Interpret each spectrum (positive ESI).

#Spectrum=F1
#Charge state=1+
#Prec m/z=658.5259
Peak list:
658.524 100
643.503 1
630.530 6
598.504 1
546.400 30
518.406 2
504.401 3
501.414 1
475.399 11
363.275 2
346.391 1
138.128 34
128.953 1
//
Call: Neutral losses: CO to 630.530. By mass alone: 138.128 C9H16N+. Ranked ion formulas (unconfirmed): C37H72NO8+ (score 0.27, explains 76%). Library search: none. tR 2418 s.

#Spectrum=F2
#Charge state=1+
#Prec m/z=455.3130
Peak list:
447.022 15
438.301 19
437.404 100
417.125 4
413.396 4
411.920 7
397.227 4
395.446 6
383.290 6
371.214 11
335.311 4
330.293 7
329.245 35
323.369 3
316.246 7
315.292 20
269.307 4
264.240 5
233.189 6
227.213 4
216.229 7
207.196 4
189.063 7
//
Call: Ion formula probably C27H44NaO4+. A better scan would help confirm this. tR 2432 s.

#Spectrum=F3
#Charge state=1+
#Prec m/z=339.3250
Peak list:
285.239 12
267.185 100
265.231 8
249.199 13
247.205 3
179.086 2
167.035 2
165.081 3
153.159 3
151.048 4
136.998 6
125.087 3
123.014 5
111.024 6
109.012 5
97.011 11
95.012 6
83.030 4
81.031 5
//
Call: Ion formula probably C22H43O2+. A better scan would help confirm this. Much of the strong signal is not assigned to this ion. tR 2434 s.

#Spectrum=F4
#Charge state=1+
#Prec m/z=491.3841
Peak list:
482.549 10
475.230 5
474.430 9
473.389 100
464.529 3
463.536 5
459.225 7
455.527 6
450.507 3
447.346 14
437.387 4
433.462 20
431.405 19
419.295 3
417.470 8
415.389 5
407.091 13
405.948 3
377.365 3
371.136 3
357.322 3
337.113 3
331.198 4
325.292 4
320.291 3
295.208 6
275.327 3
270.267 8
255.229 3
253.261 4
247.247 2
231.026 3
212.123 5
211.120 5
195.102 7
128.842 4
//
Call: Ion formula probably C29H51N2O4+. A better scan would help confirm this. tR 2439 s.

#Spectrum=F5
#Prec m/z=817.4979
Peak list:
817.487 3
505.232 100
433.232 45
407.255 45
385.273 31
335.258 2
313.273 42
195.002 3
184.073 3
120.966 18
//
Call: Ion formula probably C44H75NaO10P+. tR 2439 s.
Peak assignments: m/z 313.273 C19H37O3+; m/z 385.273 C25H37O3+; m/z 433.232 C19H39NaO7P+; m/z 505.232 C25H39NaO7P+

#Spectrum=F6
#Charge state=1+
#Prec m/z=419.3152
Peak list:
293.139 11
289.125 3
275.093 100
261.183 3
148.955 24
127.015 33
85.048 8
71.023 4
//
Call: Ion formula C26H43O4+; adduct and structure open. A better scan would help confirm this. Much of the strong signal is not assigned to this ion. tR 2443 s.

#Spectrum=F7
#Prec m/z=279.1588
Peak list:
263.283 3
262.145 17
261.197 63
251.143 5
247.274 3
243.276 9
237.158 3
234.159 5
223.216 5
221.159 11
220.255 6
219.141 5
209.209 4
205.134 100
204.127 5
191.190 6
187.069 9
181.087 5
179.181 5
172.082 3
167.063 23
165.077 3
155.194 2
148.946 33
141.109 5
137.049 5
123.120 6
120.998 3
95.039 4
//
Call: Ion formula C16H23O4+; adduct and structure open. A better scan would help confirm this. Much of the strong signal is not assigned to this ion. tR 2444 s.

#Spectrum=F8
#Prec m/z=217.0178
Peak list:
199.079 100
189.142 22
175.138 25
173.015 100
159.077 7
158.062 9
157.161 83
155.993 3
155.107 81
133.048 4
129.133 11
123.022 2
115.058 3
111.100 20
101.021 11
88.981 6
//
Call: Formula: undetermined. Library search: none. tR 2447 s.

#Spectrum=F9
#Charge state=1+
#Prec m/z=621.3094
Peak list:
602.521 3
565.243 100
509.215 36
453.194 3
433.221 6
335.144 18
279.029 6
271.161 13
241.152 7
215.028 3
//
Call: Ion formula C33H51O7P2+; adduct and structure open. A better scan would help confirm this. tR 2454 s.

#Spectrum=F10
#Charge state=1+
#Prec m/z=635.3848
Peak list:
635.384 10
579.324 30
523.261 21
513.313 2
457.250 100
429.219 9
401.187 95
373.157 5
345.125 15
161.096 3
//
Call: Neutral losses: C4H8 to 579.324. Ranked ion formulas (unconfirmed): C39H56O5P+ (score 0.24, explains 78%). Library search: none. tR 2456 s.

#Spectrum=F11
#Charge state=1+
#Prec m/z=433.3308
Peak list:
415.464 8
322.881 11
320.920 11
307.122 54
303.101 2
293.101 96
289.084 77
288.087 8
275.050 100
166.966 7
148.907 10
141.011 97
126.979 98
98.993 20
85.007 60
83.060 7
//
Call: Ion formula probably C27H45O4+. A better scan would help confirm this. Much of the strong signal is not assigned to this ion. tR 2459 s.

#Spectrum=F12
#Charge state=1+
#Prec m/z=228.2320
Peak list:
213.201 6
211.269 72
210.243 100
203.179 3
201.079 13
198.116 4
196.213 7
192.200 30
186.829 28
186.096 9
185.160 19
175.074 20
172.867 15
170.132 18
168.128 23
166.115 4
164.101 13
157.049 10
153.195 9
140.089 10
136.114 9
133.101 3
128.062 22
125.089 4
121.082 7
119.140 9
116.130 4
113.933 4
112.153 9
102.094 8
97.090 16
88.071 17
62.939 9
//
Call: Ion formula probably C14H30NO+. A better scan would help confirm this. Much of the strong signal is not assigned to this ion. tR 2462 s.

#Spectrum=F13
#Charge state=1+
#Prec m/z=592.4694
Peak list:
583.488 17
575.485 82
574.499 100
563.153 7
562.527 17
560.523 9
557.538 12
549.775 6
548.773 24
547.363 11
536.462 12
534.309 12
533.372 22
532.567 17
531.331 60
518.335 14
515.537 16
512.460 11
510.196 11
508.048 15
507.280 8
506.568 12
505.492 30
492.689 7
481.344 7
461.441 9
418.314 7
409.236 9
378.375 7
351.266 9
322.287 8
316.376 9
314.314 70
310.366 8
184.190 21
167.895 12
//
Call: Ion formula C32H67NO6P+; adduct and structure open. A better scan would help confirm this. Much of the strong signal is not assigned to this ion. tR 2463 s.

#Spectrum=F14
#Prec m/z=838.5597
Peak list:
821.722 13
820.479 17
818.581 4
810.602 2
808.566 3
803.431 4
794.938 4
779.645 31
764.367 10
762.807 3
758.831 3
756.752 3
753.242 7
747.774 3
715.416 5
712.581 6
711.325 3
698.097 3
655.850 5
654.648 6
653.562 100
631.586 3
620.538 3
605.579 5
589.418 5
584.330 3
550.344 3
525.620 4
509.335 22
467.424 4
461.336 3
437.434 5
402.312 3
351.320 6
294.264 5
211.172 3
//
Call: Ion formula probably C46H81NO10P+. A better scan would help confirm this. tR 2464 s.
Peak assignments: m/z 437.434 C29H57O2+; m/z 467.424 C33H55O+; m/z 509.335 C28H47NO7+•; m/z 653.562 C40H78O4P+

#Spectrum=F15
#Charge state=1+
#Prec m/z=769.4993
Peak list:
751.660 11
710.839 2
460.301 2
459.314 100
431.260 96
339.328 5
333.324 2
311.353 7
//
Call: Ion formula probably C40H75NaO10P+. This ion alone may not settle the call. tR 2466 s.

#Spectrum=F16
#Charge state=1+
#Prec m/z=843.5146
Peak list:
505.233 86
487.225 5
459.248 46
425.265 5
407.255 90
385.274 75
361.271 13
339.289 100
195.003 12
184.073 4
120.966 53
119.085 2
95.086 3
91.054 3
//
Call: Ion formula probably C46H77NaO10P+. tR 2468 s.
Peak assignments: m/z 195.003 C3H9NaO6P+; m/z 339.289 C21H39O3+; m/z 361.271 C21H38NaO3+; m/z 385.274 C25H37O3+; m/z 459.248 C21H41NaO7P+; m/z 487.225 C27H36O6P+

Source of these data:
Source: Homo sapiens
MS platform: LTQ Orbitrap Velos
Run details: method: lipidomics, positive mode; material: Calu-3 2B4 cells; time: 7 hours; treatment: MERS-CoV delta4b mutant infection
Project: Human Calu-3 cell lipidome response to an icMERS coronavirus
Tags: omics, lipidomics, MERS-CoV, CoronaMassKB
